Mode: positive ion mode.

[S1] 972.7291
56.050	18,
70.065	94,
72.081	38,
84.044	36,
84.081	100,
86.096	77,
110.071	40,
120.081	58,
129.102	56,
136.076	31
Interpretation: Fragments with one fitting formula: 136.076 C8H10NO+, 129.102 C6H13N2O+, 120.081 C8H10N+, 110.071 C5H8N3+, 86.096 C5H12N+, 84.081 C5H10N+, 84.044 C4H6NO+, 72.081 C4H10N+, 70.065 C4H8N+, 56.050 C3H6N+. Possible markers: 136.076 (tyrosine immonium), 120.081 (phenylalanine immonium), 110.071 (histidine immonium). No formula scored well. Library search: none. tR 4.9 min.

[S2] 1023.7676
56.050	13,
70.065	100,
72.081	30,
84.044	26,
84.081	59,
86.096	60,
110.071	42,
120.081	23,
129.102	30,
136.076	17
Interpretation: Fragments with one fitting formula: 136.076 C8H10NO+, 129.102 C6H13N2O+, 120.081 C8H10N+, 110.071 C5H8N3+, 86.096 C5H12N+, 84.081 C5H10N+, 84.044 C4H6NO+, 72.081 C4H10N+, 70.065 C4H8N+, 56.050 C3H6N+. Possible markers: 136.076 (tyrosine immonium), 120.081 (phenylalanine immonium), 110.071 (histidine immonium). No formula scored well. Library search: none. tR 4.9 min.

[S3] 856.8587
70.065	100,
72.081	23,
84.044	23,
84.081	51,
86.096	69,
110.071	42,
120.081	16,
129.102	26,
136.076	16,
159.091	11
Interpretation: Fragments with one fitting formula: 159.091 C10H11N2+, 136.076 C8H10NO+, 129.102 C6H13N2O+, 120.081 C8H10N+, 110.071 C5H8N3+, 86.096 C5H12N+, 84.081 C5H10N+, 84.044 C4H6NO+, 72.081 C4H10N+, 70.065 C4H8N+. Possible markers: 136.076 (tyrosine immonium), 120.081 (phenylalanine immonium), 110.071 (histidine immonium). No formula scored well. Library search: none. tR 4.9 min.

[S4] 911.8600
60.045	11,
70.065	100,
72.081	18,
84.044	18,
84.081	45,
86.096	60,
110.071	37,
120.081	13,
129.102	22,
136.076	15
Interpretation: Fragments with one fitting formula: 136.076 C8H10NO+, 129.102 C6H13N2O+, 120.081 C8H10N+, 110.071 C5H8N3+, 86.096 C5H12N+, 84.081 C5H10N+, 84.044 C4H6NO+, 72.081 C4H10N+, 70.065 C4H8N+, 60.045 C2H6NO+. Possible markers: 136.076 (tyrosine immonium), 110.071 (histidine immonium), 86.096 (leucine or isoleucine immonium). No formula scored well. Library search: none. tR 4.9 min.

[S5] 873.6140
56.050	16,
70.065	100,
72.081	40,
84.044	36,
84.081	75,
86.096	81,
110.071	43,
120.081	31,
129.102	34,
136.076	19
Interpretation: Fragments with one fitting formula: 136.076 C8H10NO+, 129.102 C6H13N2O+, 120.081 C8H10N+, 110.071 C5H8N3+, 86.096 C5H12N+, 84.081 C5H10N+, 84.044 C4H6NO+, 72.081 C4H10N+, 70.065 C4H8N+, 56.050 C3H6N+. Possible markers: 136.076 (tyrosine immonium), 120.081 (phenylalanine immonium), 110.071 (histidine immonium). No formula scored well. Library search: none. tR 4.9 min.

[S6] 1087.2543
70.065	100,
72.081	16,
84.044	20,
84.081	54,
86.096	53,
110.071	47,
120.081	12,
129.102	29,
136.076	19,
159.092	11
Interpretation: Fragments with one fitting formula: 159.092 C10H11N2+, 136.076 C8H10NO+, 129.102 C6H13N2O+, 120.081 C8H10N+, 110.071 C5H8N3+, 86.096 C5H12N+, 84.081 C5H10N+, 84.044 C4H6NO+, 72.081 C4H10N+, 70.065 C4H8N+. Possible markers: 136.076 (tyrosine immonium), 110.071 (histidine immonium), 86.096 (leucine or isoleucine immonium). No formula scored well. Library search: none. tR 4.9 min.

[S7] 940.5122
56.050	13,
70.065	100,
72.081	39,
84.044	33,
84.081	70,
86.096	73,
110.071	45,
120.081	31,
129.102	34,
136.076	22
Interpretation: Fragments with one fitting formula: 136.076 C8H10NO+, 129.102 C6H13N2O+, 120.081 C8H10N+, 110.071 C5H8N3+, 86.096 C5H12N+, 84.081 C5H10N+, 84.044 C4H6NO+, 72.081 C4H10N+, 70.065 C4H8N+, 56.050 C3H6N+. Possible markers: 136.076 (tyrosine immonium), 120.081 (phenylalanine immonium), 110.071 (histidine immonium). No formula scored well. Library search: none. tR 4.9 min.

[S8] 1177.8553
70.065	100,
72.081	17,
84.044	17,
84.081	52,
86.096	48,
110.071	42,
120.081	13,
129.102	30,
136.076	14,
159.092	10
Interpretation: Fragments with one fitting formula: 159.092 C10H11N2+, 136.076 C8H10NO+, 129.102 C6H13N2O+, 120.081 C8H10N+, 110.071 C5H8N3+, 86.096 C5H12N+, 84.081 C5H10N+, 84.044 C4H6NO+, 72.081 C4H10N+, 70.065 C4H8N+. Possible markers: 110.071 (histidine immonium), 86.096 (leucine or isoleucine immonium), 84.081 (lysine or pipecolate immonium). No formula scored well. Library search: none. tR 4.9 min.

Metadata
Source: Mus musculus
MS platform: Q Exactive
Dataset: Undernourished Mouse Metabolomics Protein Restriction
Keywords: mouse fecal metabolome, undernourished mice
